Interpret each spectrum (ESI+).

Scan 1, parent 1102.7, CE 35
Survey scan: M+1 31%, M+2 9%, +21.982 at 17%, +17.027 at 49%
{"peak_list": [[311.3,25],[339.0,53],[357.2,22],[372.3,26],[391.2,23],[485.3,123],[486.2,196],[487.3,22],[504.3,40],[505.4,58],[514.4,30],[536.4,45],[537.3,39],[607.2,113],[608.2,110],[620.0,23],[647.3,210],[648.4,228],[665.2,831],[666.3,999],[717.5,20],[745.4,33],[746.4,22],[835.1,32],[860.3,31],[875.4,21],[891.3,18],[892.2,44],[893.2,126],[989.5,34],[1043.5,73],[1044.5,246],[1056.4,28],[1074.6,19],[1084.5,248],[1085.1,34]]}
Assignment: [M+H]+ of C60H92N8O11; a weak lead is Aureobasidin A, CCC(C)C1NC(=O)C2CCCN2C(=O)C(Cc2ccccc2)N(C)C(=O)C(Cc2ccccc2)NC(=O)C(C(C)C)N(C)C(=O)C(C(C)CC)OC(=O)C(C(C)(C)O)N(C)C(=O)C(CC(C)C)NC(=O)C(C(C)C)N(C)C1=O or something close to it. The selected precursor is its M+1 isotope peak. Observed at 13.5 min.

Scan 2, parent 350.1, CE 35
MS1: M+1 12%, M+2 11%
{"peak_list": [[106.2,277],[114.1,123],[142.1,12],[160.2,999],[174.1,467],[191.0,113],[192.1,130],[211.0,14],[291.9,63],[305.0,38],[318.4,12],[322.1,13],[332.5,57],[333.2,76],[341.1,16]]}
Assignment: Ion formula probably C16H20N3O4S+. The call may need more than this one scan. Observed at 13.7 min.

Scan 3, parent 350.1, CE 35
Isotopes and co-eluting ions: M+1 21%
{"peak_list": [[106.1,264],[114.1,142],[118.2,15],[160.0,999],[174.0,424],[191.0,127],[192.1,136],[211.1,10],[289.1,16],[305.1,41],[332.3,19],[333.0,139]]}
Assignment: [M+H]+ of C16H19N3O4S; a weak lead is Ampicillin, CC1(C)SC2C(NC(=O)C(N)c3ccccc3)C(=O)N2C1C(=O)O or something close to it. The call may need more than this one scan. Observed at 13.3 min.
Chance of each structure for C16H19N3O4S [M+H]+: Ampicillin, CC1(C)SC2C(NC(=O)C(N)c3ccccc3)C(=O)N2C1C(=O)O 0.35; CC1(C)SC(=O)C(NC(=O)C(N)c2ccccc2)=CNC1C(=O)O 0.07; CC1(C)SC2C(C(=O)O)N=C(C(N)c3ccccc3)N2C1C(=O)O 0.04; other 0.54

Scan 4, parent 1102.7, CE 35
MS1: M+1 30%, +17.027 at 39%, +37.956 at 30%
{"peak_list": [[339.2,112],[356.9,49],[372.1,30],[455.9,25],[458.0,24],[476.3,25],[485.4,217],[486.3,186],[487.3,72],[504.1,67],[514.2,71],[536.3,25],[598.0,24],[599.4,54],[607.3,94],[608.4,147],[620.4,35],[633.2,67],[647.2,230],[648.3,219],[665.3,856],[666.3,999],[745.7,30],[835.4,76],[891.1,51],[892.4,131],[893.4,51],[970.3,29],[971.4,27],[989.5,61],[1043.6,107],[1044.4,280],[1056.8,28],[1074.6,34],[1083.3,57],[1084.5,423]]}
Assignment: [M+H]+ of C60H92N8O11; a weak lead is Aureobasidin A, CCC(C)C1NC(=O)C2CCCN2C(=O)C(Cc2ccccc2)N(C)C(=O)C(Cc2ccccc2)NC(=O)C(C(C)C)N(C)C(=O)C(C(C)CC)OC(=O)C(C(C)(C)O)N(C)C(=O)C(CC(C)C)NC(=O)C(C(C)C)N(C)C1=O or something close to it. The selected precursor is its M+1 isotope peak. Observed at 13.4 min.

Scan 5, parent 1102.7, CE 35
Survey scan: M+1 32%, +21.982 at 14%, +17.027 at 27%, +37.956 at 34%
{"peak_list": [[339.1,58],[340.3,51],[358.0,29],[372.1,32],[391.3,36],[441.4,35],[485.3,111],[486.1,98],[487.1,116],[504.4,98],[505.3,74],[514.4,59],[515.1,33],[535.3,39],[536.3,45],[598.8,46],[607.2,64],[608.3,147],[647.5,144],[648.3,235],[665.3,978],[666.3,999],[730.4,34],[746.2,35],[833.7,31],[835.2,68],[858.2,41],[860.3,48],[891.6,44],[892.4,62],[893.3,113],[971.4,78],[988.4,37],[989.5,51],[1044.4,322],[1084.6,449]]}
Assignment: [M+H]+ of C60H92N8O11; a weak lead is Aureobasidin A, CCC(C)C1NC(=O)C2CCCN2C(=O)C(Cc2ccccc2)N(C)C(=O)C(Cc2ccccc2)NC(=O)C(C(C)C)N(C)C(=O)C(C(C)CC)OC(=O)C(C(C)(C)O)N(C)C(=O)C(CC(C)C)NC(=O)C(C(C)C)N(C)C1=O or something close to it. The selected precursor is its M+1 isotope peak. Observed at 13.2 min.

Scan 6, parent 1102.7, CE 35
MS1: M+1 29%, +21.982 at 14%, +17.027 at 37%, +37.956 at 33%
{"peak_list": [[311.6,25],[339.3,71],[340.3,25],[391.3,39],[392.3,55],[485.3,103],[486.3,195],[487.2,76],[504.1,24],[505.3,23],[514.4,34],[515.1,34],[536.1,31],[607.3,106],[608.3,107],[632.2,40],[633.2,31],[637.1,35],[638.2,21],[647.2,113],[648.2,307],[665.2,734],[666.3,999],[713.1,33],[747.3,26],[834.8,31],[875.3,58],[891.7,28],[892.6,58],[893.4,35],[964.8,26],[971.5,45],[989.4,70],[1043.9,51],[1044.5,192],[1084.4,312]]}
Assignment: [M+H]+ of C60H92N8O11; a weak lead is Aureobasidin A, CCC(C)C1NC(=O)C2CCCN2C(=O)C(Cc2ccccc2)N(C)C(=O)C(Cc2ccccc2)NC(=O)C(C(C)C)N(C)C(=O)C(C(C)CC)OC(=O)C(C(C)(C)O)N(C)C(=O)C(CC(C)C)NC(=O)C(C(C)C)N(C)C1=O or something close to it. The selected precursor is its M+1 isotope peak. Observed at 13.3 min.

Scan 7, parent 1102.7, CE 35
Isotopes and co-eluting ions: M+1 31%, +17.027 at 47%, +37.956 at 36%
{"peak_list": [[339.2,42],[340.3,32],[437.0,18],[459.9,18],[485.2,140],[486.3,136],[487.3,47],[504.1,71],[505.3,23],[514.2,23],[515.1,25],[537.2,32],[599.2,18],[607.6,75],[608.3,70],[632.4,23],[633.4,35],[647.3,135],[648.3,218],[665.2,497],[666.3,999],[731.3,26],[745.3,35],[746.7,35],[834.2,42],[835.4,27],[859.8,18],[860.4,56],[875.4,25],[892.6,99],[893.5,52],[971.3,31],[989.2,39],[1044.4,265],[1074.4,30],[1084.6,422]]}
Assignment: [M+H]+ of C60H92N8O11; a weak lead is Aureobasidin A, CCC(C)C1NC(=O)C2CCCN2C(=O)C(Cc2ccccc2)N(C)C(=O)C(Cc2ccccc2)NC(=O)C(C(C)C)N(C)C(=O)C(C(C)CC)OC(=O)C(C(C)(C)O)N(C)C(=O)C(CC(C)C)NC(=O)C(C(C)C)N(C)C1=O or something close to it. The selected precursor is its M+1 isotope peak. Observed at 13.4 min.

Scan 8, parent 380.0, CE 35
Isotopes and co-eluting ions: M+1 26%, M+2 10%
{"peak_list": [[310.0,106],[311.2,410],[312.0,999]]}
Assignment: Reads as inorganic or metal-containing ion. A better scan would help confirm this. Observed at 13.1 min.

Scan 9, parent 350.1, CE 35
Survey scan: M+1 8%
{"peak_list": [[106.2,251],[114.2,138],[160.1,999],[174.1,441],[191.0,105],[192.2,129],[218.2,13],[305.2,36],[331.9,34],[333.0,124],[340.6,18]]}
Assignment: Ion formula probably C16H20N3O4S+. The call may need more than this one scan. Observed at 13.5 min.
Chance of each structure for C16H19N3O4S [M+H]+: Ampicillin, CC1(C)SC2C(NC(=O)C(N)c3ccccc3)C(=O)N2C1C(=O)O 0.31; CC1(C)SC(=O)C(NC(=O)C(N)c2ccccc2)=CNC1C(=O)O 0.06; CC1(C)SC2C(C(=O)O)N=C(C(N)c3ccccc3)N2C1C(=O)O 0.04; other 0.59

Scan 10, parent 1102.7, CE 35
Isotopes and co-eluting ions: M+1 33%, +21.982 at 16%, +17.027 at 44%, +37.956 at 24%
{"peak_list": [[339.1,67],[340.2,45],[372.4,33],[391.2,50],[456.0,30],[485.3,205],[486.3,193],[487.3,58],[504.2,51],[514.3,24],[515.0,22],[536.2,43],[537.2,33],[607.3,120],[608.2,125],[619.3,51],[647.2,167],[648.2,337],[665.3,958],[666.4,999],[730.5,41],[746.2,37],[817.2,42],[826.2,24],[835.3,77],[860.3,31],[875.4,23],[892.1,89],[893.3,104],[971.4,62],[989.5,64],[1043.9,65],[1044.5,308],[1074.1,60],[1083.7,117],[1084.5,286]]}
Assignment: [M+H]+ of C60H92N8O11; a weak lead is Aureobasidin A, CCC(C)C1NC(=O)C2CCCN2C(=O)C(Cc2ccccc2)N(C)C(=O)C(Cc2ccccc2)NC(=O)C(C(C)C)N(C)C(=O)C(C(C)CC)OC(=O)C(C(C)(C)O)N(C)C(=O)C(CC(C)C)NC(=O)C(C(C)C)N(C)C1=O or something close to it. The selected precursor is its M+1 isotope peak. Observed at 13.5 min.

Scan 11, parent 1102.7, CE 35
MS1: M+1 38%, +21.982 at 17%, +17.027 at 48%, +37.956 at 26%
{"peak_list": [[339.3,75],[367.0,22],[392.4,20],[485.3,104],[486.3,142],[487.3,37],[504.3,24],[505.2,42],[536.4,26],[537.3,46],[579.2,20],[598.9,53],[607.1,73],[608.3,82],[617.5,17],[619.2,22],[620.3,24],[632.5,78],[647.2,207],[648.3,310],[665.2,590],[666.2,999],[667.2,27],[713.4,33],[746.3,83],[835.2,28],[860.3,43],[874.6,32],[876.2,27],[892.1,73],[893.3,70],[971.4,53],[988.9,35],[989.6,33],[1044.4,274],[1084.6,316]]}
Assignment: [M+H]+ of C60H92N8O11; a weak lead is Aureobasidin A, CCC(C)C1NC(=O)C2CCCN2C(=O)C(Cc2ccccc2)N(C)C(=O)C(Cc2ccccc2)NC(=O)C(C(C)C)N(C)C(=O)C(C(C)CC)OC(=O)C(C(C)(C)O)N(C)C(=O)C(CC(C)C)NC(=O)C(C(C)C)N(C)C1=O or something close to it. The selected precursor is its M+1 isotope peak. Observed at 13.3 min.

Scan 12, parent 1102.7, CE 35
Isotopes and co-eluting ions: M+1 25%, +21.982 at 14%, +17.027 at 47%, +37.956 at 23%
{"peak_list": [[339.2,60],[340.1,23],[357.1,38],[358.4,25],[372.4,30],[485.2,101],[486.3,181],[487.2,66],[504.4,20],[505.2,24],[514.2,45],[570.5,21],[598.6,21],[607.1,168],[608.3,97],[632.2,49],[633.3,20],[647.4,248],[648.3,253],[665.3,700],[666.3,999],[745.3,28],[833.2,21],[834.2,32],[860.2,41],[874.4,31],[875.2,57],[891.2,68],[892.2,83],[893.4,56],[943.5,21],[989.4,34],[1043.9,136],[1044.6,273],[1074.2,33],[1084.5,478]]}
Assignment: [M+H]+ of C60H92N8O11; a weak lead is Aureobasidin A, CCC(C)C1NC(=O)C2CCCN2C(=O)C(Cc2ccccc2)N(C)C(=O)C(Cc2ccccc2)NC(=O)C(C(C)C)N(C)C(=O)C(C(C)CC)OC(=O)C(C(C)(C)O)N(C)C(=O)C(CC(C)C)NC(=O)C(C(C)C)N(C)C1=O or something close to it. The selected precursor is its M+1 isotope peak. Observed at 13.5 min.

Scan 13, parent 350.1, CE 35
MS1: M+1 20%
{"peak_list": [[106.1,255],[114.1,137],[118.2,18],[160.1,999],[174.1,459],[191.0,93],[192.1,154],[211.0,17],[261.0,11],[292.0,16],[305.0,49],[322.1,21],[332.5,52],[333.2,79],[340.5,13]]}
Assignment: Ion formula probably C16H20N3O4S+. The call may need more than this one scan. Observed at 13.6 min.

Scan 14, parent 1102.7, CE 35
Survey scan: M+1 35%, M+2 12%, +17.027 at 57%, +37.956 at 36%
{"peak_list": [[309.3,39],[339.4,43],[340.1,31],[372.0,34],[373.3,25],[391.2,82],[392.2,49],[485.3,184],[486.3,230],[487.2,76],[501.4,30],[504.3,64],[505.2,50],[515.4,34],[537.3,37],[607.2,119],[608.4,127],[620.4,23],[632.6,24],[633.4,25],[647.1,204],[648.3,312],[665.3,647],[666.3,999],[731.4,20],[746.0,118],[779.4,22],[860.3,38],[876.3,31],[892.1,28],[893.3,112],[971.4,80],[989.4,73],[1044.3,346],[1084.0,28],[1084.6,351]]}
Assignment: [M+H]+ of C60H92N8O11; a weak lead is Aureobasidin A, CCC(C)C1NC(=O)C2CCCN2C(=O)C(Cc2ccccc2)N(C)C(=O)C(Cc2ccccc2)NC(=O)C(C(C)C)N(C)C(=O)C(C(C)CC)OC(=O)C(C(C)(C)O)N(C)C(=O)C(CC(C)C)NC(=O)C(C(C)C)N(C)C1=O or something close to it. The selected precursor is its M+1 isotope peak. Observed at 13.3 min.

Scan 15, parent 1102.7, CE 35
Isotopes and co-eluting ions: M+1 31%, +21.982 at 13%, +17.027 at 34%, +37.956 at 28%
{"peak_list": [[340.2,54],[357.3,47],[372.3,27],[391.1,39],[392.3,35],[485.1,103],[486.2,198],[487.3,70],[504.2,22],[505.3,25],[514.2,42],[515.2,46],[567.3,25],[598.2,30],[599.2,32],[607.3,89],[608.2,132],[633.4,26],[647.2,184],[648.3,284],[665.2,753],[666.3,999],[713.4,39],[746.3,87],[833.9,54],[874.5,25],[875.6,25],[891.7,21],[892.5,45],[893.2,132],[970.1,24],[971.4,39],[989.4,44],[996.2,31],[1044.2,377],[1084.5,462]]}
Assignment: [M+H]+ of C60H92N8O11; a weak lead is Aureobasidin A, CCC(C)C1NC(=O)C2CCCN2C(=O)C(Cc2ccccc2)N(C)C(=O)C(Cc2ccccc2)NC(=O)C(C(C)C)N(C)C(=O)C(C(C)CC)OC(=O)C(C(C)(C)O)N(C)C(=O)C(CC(C)C)NC(=O)C(C(C)C)N(C)C1=O or something close to it. The selected precursor is its M+1 isotope peak. Observed at 13.2 min.

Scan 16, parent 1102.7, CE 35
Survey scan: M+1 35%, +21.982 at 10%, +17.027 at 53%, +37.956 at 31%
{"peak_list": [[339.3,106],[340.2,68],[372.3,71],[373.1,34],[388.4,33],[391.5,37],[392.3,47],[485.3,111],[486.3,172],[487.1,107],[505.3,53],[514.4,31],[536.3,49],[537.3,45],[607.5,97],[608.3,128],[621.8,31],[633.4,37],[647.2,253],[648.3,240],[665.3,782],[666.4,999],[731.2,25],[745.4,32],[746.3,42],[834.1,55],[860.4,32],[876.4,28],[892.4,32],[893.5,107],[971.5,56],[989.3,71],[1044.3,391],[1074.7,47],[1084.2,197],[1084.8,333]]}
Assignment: [M+H]+ of C60H92N8O11; a weak lead is Aureobasidin A, CCC(C)C1NC(=O)C2CCCN2C(=O)C(Cc2ccccc2)N(C)C(=O)C(Cc2ccccc2)NC(=O)C(C(C)C)N(C)C(=O)C(C(C)CC)OC(=O)C(C(C)(C)O)N(C)C(=O)C(CC(C)C)NC(=O)C(C(C)C)N(C)C1=O or something close to it. The selected precursor is its M+1 isotope peak. Observed at 13.2 min.

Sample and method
Source given for the study: Spinacia oleracea
Acquired on: LTQ-FT (Thermo Fisher Scientific)
Run details: treatment: UV cut film; organism: Spinacia oleracea; cultivar: Kanaji
Repository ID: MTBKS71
